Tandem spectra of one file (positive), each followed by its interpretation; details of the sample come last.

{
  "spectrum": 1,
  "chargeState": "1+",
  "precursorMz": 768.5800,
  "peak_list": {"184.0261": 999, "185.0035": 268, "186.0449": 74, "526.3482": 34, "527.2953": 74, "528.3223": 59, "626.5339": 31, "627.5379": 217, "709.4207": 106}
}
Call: Tentative composition C44H81NO7P+. What was isolated is the M+2 isotope of that ion. Elutes at 19.7 min.

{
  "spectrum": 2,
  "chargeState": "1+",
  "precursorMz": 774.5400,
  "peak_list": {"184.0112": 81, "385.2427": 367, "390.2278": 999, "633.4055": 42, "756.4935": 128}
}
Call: Composition C45H77NO7P+; not identified further. A better scan would help confirm this. Elutes at 19.7 min.

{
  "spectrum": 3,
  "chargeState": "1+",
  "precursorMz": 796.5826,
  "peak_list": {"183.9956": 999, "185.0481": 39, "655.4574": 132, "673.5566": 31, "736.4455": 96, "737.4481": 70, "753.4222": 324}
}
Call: Tentative composition C45H83NO8P+. A better scan would help confirm this. Elutes at 19.7 min.

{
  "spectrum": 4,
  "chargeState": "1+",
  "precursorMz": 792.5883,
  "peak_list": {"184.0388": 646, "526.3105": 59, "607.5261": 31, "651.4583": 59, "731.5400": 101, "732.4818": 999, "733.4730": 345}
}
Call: Composition C46H83NO7P+; not identified further. Much of the strong signal is not assigned to this ion. Elutes at 19.8 min.

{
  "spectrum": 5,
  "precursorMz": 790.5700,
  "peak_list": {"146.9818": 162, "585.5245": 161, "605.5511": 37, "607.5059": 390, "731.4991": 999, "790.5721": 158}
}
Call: Likely formula C44H82NO7P ([M+Na]+, ion C44H82NNaO7P+). Elutes at 19.9 min.
Peaks: 146.9818 C2H5NaO4P+; 585.5245 C39H69O3+; 731.4991 C41H73NaO7P+ (C3H9N lost); 790.5721 precursor

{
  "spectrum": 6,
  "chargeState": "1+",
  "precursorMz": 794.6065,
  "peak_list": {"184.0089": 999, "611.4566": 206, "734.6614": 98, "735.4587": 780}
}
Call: Tentative composition C46H85NO7P+. A better scan would help confirm this. Elutes at 19.9 min.

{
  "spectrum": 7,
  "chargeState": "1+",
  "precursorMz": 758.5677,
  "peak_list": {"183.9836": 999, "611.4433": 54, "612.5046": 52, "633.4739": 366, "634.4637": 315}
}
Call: Tentative composition C42H81NO8P+. A better scan would help confirm this. Much of the strong signal is not assigned to this ion. Elutes at 20.0 min.

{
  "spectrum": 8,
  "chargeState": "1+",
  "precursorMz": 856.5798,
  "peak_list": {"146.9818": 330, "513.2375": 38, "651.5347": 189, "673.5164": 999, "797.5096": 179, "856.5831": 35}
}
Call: Tentatively the lipid PC 40:6 (C48H84NO8P, [M+Na]+). Elutes at 20.1 min.
Peaks: 146.9818 C2H5NaO4P+; 651.5347 C43H71O4+; 797.5096 C45H75NaO8P+ (C3H9N lost); 856.5831 precursor

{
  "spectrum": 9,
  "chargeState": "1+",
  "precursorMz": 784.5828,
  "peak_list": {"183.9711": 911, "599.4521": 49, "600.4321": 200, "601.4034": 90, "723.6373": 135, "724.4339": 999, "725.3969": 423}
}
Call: Tentative composition C44H83NO8P+. Much of the strong signal is not assigned to this ion. Elutes at 20.2 min.

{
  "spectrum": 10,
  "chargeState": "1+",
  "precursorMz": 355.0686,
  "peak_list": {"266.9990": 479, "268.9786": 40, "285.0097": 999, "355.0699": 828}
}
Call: Reads as siloxane background ion. Elutes at 20.3 min.

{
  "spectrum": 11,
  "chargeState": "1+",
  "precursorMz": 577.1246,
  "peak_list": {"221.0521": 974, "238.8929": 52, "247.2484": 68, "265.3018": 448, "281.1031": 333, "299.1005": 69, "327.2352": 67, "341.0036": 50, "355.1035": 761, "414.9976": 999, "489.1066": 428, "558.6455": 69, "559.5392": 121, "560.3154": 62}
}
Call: Reads as siloxane background ion. A better scan would help confirm this. Elutes at 20.3 min.

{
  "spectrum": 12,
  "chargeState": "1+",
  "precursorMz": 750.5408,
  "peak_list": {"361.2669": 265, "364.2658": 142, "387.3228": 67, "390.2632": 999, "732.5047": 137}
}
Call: Tentative composition C43H77NO7P+. A better scan would help confirm this. Elutes at 20.3 min.
Peaks: 390.2632 C23H36NO4+

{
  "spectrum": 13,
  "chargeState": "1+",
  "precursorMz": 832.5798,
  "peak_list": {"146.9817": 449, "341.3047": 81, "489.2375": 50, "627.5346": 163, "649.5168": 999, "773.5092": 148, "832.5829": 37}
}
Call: Tentatively the lipid PC 38:4 (C46H84NO8P, [M+Na]+). Elutes at 20.6 min.
Peaks: 146.9817 C2H5NaO4P+; 341.3047 C21H41O3+; 489.2375 C25H39NaO6P+; 627.5346 C41H71O4+; 773.5092 C43H75NaO8P+ (C3H9N lost); 832.5829 precursor

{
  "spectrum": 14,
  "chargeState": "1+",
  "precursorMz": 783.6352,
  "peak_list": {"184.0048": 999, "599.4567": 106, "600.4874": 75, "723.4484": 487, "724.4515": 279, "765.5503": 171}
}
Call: Tentative composition C45H88N2O6P+. A better scan would help confirm this. Elutes at 20.7 min.

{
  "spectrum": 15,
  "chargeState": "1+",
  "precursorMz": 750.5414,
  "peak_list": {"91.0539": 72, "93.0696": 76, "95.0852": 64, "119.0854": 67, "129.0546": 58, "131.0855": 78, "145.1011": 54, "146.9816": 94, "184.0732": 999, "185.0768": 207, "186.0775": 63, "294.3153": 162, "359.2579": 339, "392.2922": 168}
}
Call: Tentative composition C43H77NO7P+. Likely class: Glycerophospholipids. Elutes at 20.7 min.
Peaks: 91.0539 C7H7+; 93.0696 C7H9+; 95.0852 C7H11+; 119.0854 C9H11+; 129.0546 C6H9O3+; 131.0855 C10H11+; 145.1011 C11H13+; 184.0732 C5H15NO4P+; 294.3153 C20H40N+; 359.2579 C23H35O3+; 392.2922 C20H43NO4P+

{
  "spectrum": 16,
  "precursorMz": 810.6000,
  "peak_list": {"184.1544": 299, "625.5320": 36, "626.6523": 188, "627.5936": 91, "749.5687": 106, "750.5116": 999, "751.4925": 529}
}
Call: Tentative composition C46H85NO8P+. Much of the strong signal is not assigned to this ion. Elutes at 20.8 min.

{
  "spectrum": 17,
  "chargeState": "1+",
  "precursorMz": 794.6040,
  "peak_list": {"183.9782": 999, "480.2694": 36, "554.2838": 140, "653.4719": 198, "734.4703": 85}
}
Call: Tentative composition C46H85NO7P+. This ion alone may not settle the call. Elutes at 20.9 min.

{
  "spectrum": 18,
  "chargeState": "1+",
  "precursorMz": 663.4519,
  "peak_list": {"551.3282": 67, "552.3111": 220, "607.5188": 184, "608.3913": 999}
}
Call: Composition C42H64O4P+; not identified further. A better scan would help confirm this. Much of the strong signal is not assigned to this ion. Elutes at 21.0 min.

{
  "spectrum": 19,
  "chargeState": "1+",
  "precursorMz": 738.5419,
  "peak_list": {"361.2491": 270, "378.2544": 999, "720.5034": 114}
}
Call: Composition C42H77NO7P+; not identified further. Likely class: Glycerophospholipids. A better scan would help confirm this. Elutes at 21.0 min.
Peaks: 361.2491 C19H38O4P+

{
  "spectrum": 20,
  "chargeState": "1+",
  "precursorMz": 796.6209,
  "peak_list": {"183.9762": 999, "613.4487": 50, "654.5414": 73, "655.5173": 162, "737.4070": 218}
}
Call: Tentative composition C46H87NO7P+. Elutes at 21.1 min.
Peaks: 654.5414 C35H77NO7P+ (C11H10 lost)

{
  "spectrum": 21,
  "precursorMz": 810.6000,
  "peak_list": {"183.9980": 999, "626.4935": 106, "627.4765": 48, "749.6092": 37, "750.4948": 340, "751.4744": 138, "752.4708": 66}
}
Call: Composition C46H85NO8P+; not identified further. A better scan would help confirm this. Much of the strong signal is not assigned to this ion. Elutes at 21.4 min.

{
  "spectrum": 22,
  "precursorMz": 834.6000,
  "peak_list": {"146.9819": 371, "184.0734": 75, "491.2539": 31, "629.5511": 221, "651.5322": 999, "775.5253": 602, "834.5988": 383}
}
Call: Tentative composition C46H86NNaO8P+. Likely class: Glycerophospholipids. Elutes at 21.4 min.
Peaks: 146.9819 C2H5NaO4P+; 629.5511 C41H73O4+; 775.5253 C43H77NaO8P+ (C3H9N lost); 834.5988 precursor

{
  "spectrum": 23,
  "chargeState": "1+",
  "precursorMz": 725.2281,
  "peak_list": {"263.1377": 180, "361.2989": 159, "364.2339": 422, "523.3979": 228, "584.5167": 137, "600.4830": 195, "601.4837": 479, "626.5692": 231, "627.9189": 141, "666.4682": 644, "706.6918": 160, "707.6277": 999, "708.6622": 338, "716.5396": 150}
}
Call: Tentative composition C33H41O18+. A better scan would help confirm this. Much of the strong signal is not assigned to this ion. Elutes at 21.5 min.

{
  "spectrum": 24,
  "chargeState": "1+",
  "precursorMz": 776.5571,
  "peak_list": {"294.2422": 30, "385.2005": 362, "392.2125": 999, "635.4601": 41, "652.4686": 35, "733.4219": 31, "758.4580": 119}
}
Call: Composition C45H79NO7P+; not identified further. A better scan would help confirm this. Elutes at 21.5 min.

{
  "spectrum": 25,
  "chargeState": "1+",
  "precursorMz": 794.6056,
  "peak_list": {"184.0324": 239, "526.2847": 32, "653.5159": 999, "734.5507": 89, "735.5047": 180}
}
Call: Likely formula C46H84NO7P ([M+H]+, ion C46H85NO7P+). A better scan would help confirm this. Elutes at 21.6 min.
Peaks: 653.5159 C38H72NO5P+•; 734.5507 C43H77NO6P+ (C3H8O lost)

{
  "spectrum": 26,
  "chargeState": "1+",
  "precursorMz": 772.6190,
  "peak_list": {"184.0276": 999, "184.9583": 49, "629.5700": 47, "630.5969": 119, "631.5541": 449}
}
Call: Tentatively the lipid PC O-36:2 (C44H86NO7P, [M+H]+). Elutes at 21.6 min.
Peaks: 184.0276 C8H9O3P+•; 630.5969 C38H81NO3P+ (C6H6O4 lost); 631.5541 C40H73NO4+•

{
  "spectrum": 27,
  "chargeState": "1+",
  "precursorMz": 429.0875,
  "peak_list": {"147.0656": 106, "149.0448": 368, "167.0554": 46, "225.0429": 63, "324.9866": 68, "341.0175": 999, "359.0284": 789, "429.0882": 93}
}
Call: Reads as siloxane background ion. Elutes at 21.6 min.

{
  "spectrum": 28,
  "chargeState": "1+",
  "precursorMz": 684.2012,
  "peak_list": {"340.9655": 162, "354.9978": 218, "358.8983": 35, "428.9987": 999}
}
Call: Reads as siloxane background ion. A better scan would help confirm this. Elutes at 21.6 min.

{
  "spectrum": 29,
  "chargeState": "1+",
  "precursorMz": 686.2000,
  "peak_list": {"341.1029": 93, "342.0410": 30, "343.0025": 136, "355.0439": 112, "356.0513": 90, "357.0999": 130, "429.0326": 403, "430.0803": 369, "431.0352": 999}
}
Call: Reads as siloxane background ion. A better scan would help confirm this. Elutes at 21.6 min.

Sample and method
Source: Homo sapiens
MS platform: LTQ Velos ETD
Clinical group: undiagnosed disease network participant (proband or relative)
Material: blood plasma
Method: LC-MS/MS lipidomics, positive mode
Title: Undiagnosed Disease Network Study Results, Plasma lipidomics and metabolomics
